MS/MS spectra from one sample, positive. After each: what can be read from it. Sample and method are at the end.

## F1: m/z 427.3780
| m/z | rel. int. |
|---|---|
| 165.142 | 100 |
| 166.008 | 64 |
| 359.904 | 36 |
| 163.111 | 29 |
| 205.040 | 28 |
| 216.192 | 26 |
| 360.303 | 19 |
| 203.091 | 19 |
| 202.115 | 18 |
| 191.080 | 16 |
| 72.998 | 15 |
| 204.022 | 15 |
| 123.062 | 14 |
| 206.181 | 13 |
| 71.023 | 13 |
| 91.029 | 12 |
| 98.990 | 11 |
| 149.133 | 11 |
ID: The ion is C26H51O4+. A better scan would help confirm this. Much of the strong signal is not assigned to this ion. It comes off at 1695 s.

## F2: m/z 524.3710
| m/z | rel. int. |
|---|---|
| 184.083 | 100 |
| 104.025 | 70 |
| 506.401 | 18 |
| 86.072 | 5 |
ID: Tentative composition C26H55NO7P+. A better scan would help confirm this. It comes off at 1697 s.

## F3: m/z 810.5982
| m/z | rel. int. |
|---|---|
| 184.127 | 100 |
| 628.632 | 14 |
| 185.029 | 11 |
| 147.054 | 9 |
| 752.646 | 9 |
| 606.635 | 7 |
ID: Tentative composition C44H86NNaO8P+. This ion alone may not settle the call. Much of the strong signal is not assigned to this ion. It comes off at 1697 s.

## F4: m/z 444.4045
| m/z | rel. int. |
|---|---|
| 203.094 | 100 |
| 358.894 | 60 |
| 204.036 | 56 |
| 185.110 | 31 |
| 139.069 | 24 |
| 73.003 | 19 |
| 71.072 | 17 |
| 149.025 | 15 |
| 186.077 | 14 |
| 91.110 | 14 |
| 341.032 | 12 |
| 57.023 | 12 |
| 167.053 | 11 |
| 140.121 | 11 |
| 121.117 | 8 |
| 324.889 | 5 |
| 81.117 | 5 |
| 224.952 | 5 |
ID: Tentative composition C26H54NO4+. Much of the strong signal is not assigned to this ion. It comes off at 1697 s.

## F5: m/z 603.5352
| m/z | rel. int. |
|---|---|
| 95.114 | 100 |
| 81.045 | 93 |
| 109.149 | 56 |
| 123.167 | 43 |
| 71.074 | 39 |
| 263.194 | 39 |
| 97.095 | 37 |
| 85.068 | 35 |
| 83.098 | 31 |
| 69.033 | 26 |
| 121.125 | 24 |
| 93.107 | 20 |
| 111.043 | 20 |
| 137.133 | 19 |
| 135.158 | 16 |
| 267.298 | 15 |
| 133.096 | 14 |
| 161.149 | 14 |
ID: Unknown. It comes off at 1696 s.

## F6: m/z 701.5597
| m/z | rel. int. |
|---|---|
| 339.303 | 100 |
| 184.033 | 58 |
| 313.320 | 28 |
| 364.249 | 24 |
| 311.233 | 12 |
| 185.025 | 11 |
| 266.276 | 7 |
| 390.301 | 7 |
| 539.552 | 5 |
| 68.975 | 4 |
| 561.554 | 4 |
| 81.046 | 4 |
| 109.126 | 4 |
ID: A weak lead: SM 34:2;O2, C39H77N2O6P, [M+H]+. A better scan would help confirm this. Estimated probability 0.52. It comes off at 1695 s.
Peak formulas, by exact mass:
- 313.320 C19H41N2O+
- 339.303 C25H39+

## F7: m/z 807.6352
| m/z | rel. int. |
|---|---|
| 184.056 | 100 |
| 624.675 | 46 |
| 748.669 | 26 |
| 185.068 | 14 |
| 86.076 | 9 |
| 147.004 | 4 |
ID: The ion is C45H89N2NaO6P+. A better scan would help confirm this. Much of the strong signal is not assigned to this ion. It comes off at 1697 s.

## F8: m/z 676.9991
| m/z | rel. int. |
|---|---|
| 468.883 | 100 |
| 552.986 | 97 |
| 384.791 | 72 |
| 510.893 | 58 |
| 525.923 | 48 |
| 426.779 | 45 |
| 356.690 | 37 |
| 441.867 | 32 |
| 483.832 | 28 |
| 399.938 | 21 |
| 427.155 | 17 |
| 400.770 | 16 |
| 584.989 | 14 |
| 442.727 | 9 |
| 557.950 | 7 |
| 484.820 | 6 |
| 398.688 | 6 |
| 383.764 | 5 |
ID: Reads as inorganic or metal-containing ion. Estimated probability 0.65. It comes off at 1699 s.

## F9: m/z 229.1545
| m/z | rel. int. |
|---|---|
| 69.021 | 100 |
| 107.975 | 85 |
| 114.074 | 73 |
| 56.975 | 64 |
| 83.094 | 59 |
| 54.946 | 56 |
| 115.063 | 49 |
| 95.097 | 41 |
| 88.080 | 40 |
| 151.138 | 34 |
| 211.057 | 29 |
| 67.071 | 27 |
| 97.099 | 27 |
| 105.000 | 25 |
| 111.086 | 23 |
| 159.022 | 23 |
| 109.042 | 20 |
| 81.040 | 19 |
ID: Tentative composition C11H21N2O3+. A better scan would help confirm this. It comes off at 1696 s.

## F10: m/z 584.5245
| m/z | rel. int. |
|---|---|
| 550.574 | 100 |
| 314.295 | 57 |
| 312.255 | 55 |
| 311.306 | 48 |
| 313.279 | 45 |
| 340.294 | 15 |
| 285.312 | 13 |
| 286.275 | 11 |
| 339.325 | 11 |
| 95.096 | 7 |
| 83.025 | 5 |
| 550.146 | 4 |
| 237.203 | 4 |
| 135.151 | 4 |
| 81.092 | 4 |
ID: Tentative composition C35H70NO5+. It comes off at 1697 s.

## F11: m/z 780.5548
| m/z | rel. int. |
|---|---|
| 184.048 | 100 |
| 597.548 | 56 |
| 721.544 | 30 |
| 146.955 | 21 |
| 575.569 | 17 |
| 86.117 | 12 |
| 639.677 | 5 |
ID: A weak lead: PC 36:4;O, C44H80NO9P, [M+H-H2O]+. A better scan would help confirm this. Estimated probability 0.67. It comes off at 1697 s.
Peak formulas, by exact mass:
- 597.548 C40H71NO2+•

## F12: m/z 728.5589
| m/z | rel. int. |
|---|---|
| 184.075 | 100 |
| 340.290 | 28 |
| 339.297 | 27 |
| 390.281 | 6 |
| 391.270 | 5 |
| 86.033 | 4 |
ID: Tentative composition C41H79NO7P+. It comes off at 1699 s.
Peak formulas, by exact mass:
- 184.075 C12H10NO+

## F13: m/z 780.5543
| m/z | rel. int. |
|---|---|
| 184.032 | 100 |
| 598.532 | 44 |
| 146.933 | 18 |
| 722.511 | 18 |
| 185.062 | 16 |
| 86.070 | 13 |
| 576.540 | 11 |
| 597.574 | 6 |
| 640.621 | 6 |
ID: Tentative composition C44H79NO8P+. A better scan would help confirm this. It comes off at 1699 s.

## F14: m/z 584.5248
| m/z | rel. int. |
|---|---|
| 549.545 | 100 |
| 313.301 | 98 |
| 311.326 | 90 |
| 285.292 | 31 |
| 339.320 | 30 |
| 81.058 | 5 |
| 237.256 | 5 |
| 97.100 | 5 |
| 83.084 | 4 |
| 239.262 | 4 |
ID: Tentative composition C35H70NO5+. Much of the strong signal is not assigned to this ion. It comes off at 1696 s.

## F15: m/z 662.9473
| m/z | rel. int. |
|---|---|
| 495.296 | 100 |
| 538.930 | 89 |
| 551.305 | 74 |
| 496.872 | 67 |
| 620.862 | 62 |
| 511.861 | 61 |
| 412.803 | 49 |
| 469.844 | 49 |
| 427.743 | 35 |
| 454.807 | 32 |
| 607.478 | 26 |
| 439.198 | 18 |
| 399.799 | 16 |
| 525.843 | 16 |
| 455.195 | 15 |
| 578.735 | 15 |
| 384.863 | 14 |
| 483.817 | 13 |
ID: Reads as inorganic or metal-containing ion. Estimated probability 0.65. It comes off at 1699 s.

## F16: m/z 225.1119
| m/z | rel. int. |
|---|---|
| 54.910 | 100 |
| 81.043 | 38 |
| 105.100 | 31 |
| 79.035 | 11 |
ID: The ion is C12H17O4+. A better scan would help confirm this. Much of the strong signal is not assigned to this ion. It comes off at 1696 s.

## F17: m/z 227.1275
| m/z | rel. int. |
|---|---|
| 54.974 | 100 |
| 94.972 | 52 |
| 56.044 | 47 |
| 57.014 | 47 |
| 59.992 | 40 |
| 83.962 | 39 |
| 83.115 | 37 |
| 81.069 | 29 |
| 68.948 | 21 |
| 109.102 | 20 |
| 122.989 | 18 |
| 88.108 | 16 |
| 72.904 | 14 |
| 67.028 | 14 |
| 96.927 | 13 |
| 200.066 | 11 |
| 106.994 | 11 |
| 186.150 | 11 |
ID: Tentative composition C12H19O4+. A better scan would help confirm this. Much of the strong signal is not assigned to this ion. It comes off at 1698 s.

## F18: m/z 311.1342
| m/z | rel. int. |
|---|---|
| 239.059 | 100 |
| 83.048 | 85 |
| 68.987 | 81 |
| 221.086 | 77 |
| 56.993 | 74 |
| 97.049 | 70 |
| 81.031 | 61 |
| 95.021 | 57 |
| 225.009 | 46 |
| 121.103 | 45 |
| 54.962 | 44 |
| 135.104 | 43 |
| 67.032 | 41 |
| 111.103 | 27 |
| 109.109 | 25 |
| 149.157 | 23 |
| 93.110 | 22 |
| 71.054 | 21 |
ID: Reads as metal adduct ion. A better scan would help confirm this. Estimated probability 0.85. It comes off at 1697 s.

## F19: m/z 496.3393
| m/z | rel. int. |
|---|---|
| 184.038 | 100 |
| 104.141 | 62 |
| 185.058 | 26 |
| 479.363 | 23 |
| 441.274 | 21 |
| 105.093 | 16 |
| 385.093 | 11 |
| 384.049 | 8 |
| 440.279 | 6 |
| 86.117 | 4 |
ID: Tentative composition C24H51NO7P+. A better scan would help confirm this. Much of the strong signal is not assigned to this ion. It comes off at 1699 s.

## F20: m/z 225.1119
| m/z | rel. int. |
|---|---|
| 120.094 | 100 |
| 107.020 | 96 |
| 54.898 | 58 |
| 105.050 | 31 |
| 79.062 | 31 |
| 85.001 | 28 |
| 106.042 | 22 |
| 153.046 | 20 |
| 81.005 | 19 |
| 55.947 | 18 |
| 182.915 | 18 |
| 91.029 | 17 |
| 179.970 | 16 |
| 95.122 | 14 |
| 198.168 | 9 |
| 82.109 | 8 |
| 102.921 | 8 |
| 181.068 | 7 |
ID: The ion is C12H17O4+. A better scan would help confirm this. Much of the strong signal is not assigned to this ion. It comes off at 1698 s.

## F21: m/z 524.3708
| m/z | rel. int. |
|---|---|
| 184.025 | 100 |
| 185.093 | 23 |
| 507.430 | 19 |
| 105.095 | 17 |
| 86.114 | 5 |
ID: The ion is C26H55NO7P+. A better scan would help confirm this. It comes off at 1698 s.

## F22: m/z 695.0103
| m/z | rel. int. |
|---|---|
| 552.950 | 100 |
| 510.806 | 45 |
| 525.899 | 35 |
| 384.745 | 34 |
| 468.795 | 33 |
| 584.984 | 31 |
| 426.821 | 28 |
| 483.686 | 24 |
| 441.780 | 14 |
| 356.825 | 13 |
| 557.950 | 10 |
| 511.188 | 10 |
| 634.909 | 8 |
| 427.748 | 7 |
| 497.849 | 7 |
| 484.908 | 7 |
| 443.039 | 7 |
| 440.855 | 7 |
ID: Reads as inorganic or metal-containing ion. Estimated probability 0.65. It comes off at 1697 s.

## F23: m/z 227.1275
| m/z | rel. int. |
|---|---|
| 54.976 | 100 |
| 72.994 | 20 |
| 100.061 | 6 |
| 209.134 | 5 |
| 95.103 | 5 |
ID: The ion is C12H19O4+. A better scan would help confirm this. Much of the strong signal is not assigned to this ion. It comes off at 1697 s.

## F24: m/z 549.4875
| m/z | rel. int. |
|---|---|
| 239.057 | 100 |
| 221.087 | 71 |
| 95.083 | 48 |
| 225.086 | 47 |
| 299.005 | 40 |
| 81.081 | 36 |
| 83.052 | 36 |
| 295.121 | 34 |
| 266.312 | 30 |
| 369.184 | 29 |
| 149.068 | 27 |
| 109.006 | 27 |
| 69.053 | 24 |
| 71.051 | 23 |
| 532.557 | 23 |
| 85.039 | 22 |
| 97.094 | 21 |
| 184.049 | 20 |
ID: Tentative composition C35H65O4+. Much of the strong signal is not assigned to this ion. It comes off at 1696 s.

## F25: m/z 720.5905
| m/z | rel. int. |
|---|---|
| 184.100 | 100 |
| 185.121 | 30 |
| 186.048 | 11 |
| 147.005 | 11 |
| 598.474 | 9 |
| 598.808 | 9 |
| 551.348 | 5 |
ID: Tentative composition C40H83NO7P+. Estimated probability 0.78. It comes off at 1697 s.
Peak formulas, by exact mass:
- 147.005 CH8O6P+

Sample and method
Organism or sample type: Homo sapiens
Acquired on: Orbitrap Eclipse
Method: MS/MS in quadrupole linear ion trap
Material: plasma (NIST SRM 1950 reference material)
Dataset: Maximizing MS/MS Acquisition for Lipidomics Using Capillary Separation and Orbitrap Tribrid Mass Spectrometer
Keywords: lipidomics, nanoLC, tribrid instrument
